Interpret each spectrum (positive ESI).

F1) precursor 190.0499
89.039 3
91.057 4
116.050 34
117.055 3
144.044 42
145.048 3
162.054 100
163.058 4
Precursor loses CO to 162.054, CH2O2 to 144.044, C2H2O3 to 116.050. Likely Kynurenic acid, O=C(O)c1cc(=O)c2ccccc2[nH]1 (C10H7NO3, [M+H]+). Class: Quinolines and derivatives. (p = 0.79). RT 1.4 min.
Chance of each structure for C10H7NO3 [M+H]+: Kynurenic acid, O=C(O)c1cc(=O)c2ccccc2[nH]1, p=79% | 8-hydroxy-2-quinolinecarboxylic acid, O=C(O)c1ccc2cccc(O)c2n1, p=5% | something else, p=16%

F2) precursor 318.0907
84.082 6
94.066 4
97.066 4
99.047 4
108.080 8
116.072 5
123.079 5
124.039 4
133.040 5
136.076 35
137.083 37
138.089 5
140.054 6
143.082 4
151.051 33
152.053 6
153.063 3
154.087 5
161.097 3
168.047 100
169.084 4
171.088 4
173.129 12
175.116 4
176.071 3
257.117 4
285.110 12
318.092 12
Fragments with one fitting formula: 84.082 C5H10N+. Ranked ion formulas (unconfirmed): C15H16N3O3S+ 0.77. Top candidate: [M+H]+ of C15H15N3O3S. RT 0.9 min.

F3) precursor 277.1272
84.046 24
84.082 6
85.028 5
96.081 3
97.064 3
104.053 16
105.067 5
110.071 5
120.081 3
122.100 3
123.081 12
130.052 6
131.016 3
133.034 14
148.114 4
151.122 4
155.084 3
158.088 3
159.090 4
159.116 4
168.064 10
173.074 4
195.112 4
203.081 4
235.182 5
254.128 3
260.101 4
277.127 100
Precursor loses NH3 to 260.101, C6H12O6 to 97.064. Fragments with one fitting formula: 96.081 C6H10N+, 84.082 C5H10N+, 84.046 C4H6NO+. Possible markers: 84.082 (lysine or pipecolate immonium), 84.046 (glutamate or glutamine fragment). RT 0.5 min.

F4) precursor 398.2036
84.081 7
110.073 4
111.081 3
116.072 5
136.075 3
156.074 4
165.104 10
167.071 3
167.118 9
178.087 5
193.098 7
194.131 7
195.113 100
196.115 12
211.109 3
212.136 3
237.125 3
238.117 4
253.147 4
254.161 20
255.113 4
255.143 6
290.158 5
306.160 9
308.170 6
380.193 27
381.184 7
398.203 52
Precursor loses H2O to 380.193. Fragments with one fitting formula: 84.081 C5H10N+. RT 0.4 min.

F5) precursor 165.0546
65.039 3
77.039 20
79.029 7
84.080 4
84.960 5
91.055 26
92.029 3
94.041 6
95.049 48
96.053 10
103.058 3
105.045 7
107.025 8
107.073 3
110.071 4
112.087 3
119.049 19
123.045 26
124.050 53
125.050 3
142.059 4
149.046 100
Precursor loses C2H2O to 123.045, CH2O2 to 119.049, C2H2O3 to 91.055. Best ion formula, uncertain: C9H9O3+. (p = 0.78). RT 0.3 min.

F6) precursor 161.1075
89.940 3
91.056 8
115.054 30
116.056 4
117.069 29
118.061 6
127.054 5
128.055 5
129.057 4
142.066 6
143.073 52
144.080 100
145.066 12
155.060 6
Precursor loses NH3 to 144.080. Likely Tryptamine, NCCc1c[nH]c2ccccc12 (C10H12N2, [M+H]+). Class: Indoles and derivatives. (p = 0.82). RT 1.2 min.
Chance of each structure for C10H12N2 [M+H]+: Tryptamine, NCCc1c[nH]c2ccccc12, p=82% | something else, p=18%

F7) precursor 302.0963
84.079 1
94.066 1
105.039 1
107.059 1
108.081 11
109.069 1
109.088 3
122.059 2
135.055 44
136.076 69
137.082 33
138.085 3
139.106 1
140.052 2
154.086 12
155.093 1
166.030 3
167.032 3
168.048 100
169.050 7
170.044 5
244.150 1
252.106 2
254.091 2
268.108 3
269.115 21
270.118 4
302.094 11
Tentatively Cc1c[nH]c(CSc2nc3ccc(O)cc3[nH]2)c(C)c1=O (C15H15N3O2S, [M+H]+). Class: Benzimidazoles. (p = 0.57). RT 1.9 min.
Chance of each structure for C15H15N3O2S [M+H]+: Cc1c[nH]c(CSc2nc3ccc(O)cc3[nH]2)c(C)c1=O, p=57% | COc1ccnc(CSc2nc3c(O)cccc3[nH]2)c1C (in silico), p=4% | something else, p=39%

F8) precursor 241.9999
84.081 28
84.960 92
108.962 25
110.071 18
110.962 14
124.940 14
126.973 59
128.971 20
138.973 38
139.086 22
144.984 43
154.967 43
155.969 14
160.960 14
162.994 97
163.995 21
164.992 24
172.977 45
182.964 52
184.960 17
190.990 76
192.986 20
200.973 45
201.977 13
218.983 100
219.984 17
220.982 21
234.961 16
Likely inorganic or metal-containing ion. (p = 0.80). RT 0.2 min.

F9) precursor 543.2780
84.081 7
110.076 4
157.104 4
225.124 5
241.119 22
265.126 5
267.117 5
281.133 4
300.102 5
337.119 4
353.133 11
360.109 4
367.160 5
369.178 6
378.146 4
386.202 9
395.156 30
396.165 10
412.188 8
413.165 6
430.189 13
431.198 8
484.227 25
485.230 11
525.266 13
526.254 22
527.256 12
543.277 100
Precursor loses NH3 to 526.254, H2O to 525.266. Fragments with one fitting formula: 84.081 C5H10N+. Possible markers: 84.081 (lysine or pipecolate immonium). Ranked ion formulas (unconfirmed): C28H39N4O7+ 0.30; C26H40N4NaO7+ 0.26. RT 3.2 min.

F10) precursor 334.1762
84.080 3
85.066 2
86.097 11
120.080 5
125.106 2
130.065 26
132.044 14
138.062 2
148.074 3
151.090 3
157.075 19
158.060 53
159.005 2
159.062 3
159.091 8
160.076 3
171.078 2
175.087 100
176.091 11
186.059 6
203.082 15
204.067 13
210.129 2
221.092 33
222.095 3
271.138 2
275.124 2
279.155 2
Likely formula C17H23N3O4 ([M+H]+, ion C17H24N3O4+). (p = 0.80). RT 1.1 min.
Chance of each structure for C17H23N3O4 [M+H]+: CC(C)CC(NC(=O)C(N)CC1C(=O)Nc2ccccc21)C(=O)O, p=11% | CC(C)CC(N)C(=O)NC(CC1C(=O)Nc2ccccc21)C(=O)O (in silico), p=4% | something else, p=85%

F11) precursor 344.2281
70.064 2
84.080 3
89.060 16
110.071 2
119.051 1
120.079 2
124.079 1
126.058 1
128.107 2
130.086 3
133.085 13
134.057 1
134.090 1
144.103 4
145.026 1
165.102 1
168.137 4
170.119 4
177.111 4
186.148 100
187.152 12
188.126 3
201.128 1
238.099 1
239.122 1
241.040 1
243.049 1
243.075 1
Best ion formula, uncertain: C14H34NO8+. Class: Organooxygen compounds. (p = 0.76). RT 3.1 min.

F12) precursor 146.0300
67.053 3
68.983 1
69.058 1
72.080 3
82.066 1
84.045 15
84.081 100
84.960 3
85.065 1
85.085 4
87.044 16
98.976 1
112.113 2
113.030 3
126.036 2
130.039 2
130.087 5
Not annotated. RT 0.2 min.

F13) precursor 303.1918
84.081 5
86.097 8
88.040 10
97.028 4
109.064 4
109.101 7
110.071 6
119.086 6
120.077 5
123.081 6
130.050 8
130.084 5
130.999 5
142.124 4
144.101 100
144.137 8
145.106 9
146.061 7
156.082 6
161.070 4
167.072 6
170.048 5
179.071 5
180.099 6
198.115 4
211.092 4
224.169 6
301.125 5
Likely formula C14H26N2O5 ([M+H]+, ion C14H27N2O5+). This scan alone may not settle the call. (p = 0.73). RT 3.1 min.

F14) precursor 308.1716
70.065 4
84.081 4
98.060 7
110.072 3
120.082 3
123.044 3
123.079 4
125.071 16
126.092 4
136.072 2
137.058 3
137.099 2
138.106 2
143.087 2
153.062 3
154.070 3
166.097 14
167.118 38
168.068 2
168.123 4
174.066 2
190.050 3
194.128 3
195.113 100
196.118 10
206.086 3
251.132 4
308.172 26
Likely formula C14H21N5O3 ([M+H]+, ion C14H22N5O3+). (p = 0.79). RT 0.6 min.

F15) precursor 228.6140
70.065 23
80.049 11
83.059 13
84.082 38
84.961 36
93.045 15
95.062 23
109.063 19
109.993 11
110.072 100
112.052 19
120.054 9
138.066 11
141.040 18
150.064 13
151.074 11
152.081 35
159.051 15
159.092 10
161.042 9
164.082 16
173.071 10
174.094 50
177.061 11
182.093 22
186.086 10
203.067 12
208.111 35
No confident match or formula. RT 0.2 min.

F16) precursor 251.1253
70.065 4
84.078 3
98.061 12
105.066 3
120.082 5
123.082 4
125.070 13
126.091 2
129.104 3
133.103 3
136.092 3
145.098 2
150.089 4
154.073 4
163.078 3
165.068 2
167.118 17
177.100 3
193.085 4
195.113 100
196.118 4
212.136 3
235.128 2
Unassigned. RT 0.8 min.

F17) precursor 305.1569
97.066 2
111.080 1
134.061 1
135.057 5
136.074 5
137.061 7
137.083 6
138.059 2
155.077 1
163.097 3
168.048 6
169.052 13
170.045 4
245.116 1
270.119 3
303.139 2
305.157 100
Best ion formula, uncertain: C12H26NaO7+. Another ion of the same compound would help confirm this. RT 2.1 min.

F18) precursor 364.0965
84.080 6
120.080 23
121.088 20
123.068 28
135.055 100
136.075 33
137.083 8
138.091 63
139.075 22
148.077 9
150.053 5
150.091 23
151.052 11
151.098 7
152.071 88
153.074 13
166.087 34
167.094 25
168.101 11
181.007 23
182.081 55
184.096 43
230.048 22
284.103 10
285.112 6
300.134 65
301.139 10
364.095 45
Likely formula C16H17N3O5S ([M+H]+, ion C16H18N3O5S+). Class: Benzimidazoles. This scan alone may not settle the call. (p = 0.90). RT 3.3 min.
Chance of each structure for C16H17N3O5S [M+H]+: COc1c(CO)cnc(CS(=O)(=O)c2nc3ccc(O)cc3[nH]2)c1C (in silico), p=6% | COc1c(C)cnc(CS(=O)(=O)c2nc3ccc(O)cc3[nH]2)c1CO (in silico), p=6% | something else, p=88%

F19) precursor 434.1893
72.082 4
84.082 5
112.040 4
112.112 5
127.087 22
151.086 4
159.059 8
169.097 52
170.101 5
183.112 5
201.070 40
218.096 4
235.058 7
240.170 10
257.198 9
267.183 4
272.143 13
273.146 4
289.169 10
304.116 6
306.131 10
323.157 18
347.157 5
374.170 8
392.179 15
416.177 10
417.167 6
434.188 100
Precursor loses H2O to 416.177, C2H2O to 392.179, C2H4O2 to 374.170. Likely formula C17H31N5O4S2 ([M+H]+, ion C17H32N5O4S2+). Class: Carboxylic acids and derivatives. (p = 0.85). RT 0.4 min.

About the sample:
Species: Homo sapiens
Acquired on: maXis
Preparation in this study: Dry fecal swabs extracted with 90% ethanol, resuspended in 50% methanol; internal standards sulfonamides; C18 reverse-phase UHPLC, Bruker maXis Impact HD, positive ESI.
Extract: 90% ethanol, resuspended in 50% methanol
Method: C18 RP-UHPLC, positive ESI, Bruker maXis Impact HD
Material: feces (swab extract)
Data set: feeding study
